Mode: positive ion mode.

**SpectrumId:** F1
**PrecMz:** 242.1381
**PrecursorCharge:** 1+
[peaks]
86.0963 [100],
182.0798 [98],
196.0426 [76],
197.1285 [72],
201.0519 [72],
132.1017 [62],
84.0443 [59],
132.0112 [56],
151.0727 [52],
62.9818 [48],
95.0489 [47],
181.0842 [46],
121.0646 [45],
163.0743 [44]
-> Best ion formula, uncertain: C12H20NO4+. Estimated probability 0.76. Retention 142 s.
Assigned peaks: 84.0443 C4H6NO+ | 86.0963 C5H12N+ | 95.0489 C6H7O+ | 121.0646 C8H9O+ | 132.1017 C6H14NO2+ | 163.0743 C10H11O2+

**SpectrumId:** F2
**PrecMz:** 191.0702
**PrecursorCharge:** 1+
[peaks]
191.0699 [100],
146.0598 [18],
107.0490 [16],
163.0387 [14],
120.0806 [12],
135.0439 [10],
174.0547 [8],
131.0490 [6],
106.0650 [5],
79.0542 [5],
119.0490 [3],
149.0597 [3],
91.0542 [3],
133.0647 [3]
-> Reads as calcium adduct ion (CaC5H15N2O3+). Estimated probability 0.60. Retention 147 s.

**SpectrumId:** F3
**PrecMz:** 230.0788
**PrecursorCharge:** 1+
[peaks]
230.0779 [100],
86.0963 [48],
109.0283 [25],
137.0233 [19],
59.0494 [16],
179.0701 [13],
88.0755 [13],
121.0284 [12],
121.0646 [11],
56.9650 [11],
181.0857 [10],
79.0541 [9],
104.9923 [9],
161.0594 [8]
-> Likely formula C11H13NO3 ([M+Na]+, ion C11H13NNaO3+). Estimated probability 0.79. Retention 146 s.
Assigned peaks: 59.0494 C3H7O+ | 79.0541 C6H7+ | 88.0755 C4H10NO+ | 109.0283 C6H5O2+ | 121.0284 C7H5O2+ | 121.0646 C8H9O+ | 137.0233 C7H5O3+ | 161.0594 C10H9O2+ | 179.0701 C10H11O3+ | 181.0857 C10H13O3+ | 230.0779 C11H13NNaO3+ (precursor)

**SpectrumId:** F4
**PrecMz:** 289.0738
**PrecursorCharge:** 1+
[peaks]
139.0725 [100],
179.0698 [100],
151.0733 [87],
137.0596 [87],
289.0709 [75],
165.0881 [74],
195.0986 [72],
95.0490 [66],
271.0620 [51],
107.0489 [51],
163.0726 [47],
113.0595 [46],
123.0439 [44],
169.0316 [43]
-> Small ions: 137.0596 C8H9O2+, 123.0439 C7H7O2+, 113.0595 C6H9O2+, 107.0489 C7H7O+, 95.0490 C6H7O+. No confident formula. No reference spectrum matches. Retention 142 s.

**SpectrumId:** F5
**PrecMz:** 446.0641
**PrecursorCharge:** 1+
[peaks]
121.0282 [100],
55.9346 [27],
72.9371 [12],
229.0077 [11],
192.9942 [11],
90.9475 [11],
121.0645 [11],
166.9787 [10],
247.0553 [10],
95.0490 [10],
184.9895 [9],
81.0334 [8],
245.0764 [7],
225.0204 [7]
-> Small ions: 121.0645 C8H9O+, 95.0490 C6H7O+, 81.0334 C5H5O+. Tentative formulas, best first: C19H16N3O8S+, score 0.36. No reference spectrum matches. Retention 142 s.

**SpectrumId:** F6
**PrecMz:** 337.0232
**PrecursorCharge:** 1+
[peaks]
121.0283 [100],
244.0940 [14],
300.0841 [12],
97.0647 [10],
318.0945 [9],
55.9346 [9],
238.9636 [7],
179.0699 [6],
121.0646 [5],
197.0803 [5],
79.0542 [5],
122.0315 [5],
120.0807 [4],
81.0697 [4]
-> Small ions: 121.0646 C8H9O+, 97.0647 C6H9O+. Tentative formulas, best first: C12H9N4O6S+, score 0.16. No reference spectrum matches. Retention 145 s.

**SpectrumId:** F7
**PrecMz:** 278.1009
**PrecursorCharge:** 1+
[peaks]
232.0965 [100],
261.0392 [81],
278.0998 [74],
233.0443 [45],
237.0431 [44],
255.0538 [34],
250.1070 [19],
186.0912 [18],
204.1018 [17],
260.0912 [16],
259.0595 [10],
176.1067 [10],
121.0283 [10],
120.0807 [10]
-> Losses from the precursor: CO to 250.1070, C2H7N to 233.0443, CH2O2 to 232.0965, C2H2O3 to 204.1018. Small ions: 120.0807 C8H10N+. No confident formula. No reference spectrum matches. Retention 148 s.

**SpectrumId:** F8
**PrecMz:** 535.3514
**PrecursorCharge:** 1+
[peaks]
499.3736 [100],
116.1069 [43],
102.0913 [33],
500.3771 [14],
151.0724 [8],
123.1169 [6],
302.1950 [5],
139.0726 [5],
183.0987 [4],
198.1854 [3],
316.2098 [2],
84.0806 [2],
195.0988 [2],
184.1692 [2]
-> Small ions: 123.1169 C9H15+, 116.1069 C6H14NO+, 102.0913 C5H12NO+. No confident formula. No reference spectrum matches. Retention 147 s.

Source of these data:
Species: Alternaria
Acquired on: Q Exactive
Preparation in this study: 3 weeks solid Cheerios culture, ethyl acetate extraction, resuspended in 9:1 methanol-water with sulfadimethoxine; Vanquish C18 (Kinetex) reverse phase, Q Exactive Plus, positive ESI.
Time: 3 weeks
Material: fungal culture extract
Extract: ethyl acetate
Method: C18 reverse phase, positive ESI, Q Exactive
Data set: Chemical and Genetic Fungal Diversity
Keywords: LCMS, ALTERNARIA
